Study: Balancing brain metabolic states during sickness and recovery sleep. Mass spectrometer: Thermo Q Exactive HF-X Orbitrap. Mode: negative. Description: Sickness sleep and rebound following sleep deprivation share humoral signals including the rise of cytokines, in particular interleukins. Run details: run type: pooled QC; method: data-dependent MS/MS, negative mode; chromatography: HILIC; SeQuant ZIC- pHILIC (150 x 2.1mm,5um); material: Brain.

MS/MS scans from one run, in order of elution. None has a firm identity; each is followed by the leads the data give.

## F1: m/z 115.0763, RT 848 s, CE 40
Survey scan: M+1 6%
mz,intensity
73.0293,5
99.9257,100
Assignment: Ion C6H11O2-, likely [M-H]- of C6H12O2; structure open. Some main peaks are unassigned, so the spectrum may be mixed.

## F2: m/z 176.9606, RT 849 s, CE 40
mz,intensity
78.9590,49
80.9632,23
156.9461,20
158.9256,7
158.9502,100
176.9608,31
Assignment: Reads as inorganic or metal-containing ion. (p = 0.80)

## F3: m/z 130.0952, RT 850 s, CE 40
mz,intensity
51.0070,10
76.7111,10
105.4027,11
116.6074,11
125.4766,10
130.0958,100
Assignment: Ion formula probably C7H13O2-. What was isolated is the M+1 isotope of that ion.

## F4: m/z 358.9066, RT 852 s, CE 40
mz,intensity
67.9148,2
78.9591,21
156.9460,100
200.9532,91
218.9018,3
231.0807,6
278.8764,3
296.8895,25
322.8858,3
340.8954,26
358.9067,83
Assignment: Reads as inorganic or metal-containing ion. (p = 0.80)

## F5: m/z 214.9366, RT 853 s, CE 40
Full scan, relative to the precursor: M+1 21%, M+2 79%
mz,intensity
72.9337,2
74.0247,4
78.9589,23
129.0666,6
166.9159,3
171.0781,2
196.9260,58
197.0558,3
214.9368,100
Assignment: Reads as inorganic or metal-containing ion. (p = 0.80)

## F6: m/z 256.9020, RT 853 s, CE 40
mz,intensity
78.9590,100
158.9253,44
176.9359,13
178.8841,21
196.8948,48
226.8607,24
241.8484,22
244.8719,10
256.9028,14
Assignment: Reads as inorganic or metal-containing ion. (p = 0.80) The spectrum may be mixed.

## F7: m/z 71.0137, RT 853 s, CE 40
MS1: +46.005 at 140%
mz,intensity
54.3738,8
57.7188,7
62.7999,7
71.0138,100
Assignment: Ion formula C3H3O2-; adduct and structure open. May be an in-source fragment.

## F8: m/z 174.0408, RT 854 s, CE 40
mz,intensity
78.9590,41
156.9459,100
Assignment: Ion formula probably C6H8NO5-. Some main peaks are unassigned, so the spectrum may be mixed. The spectrum may be mixed.
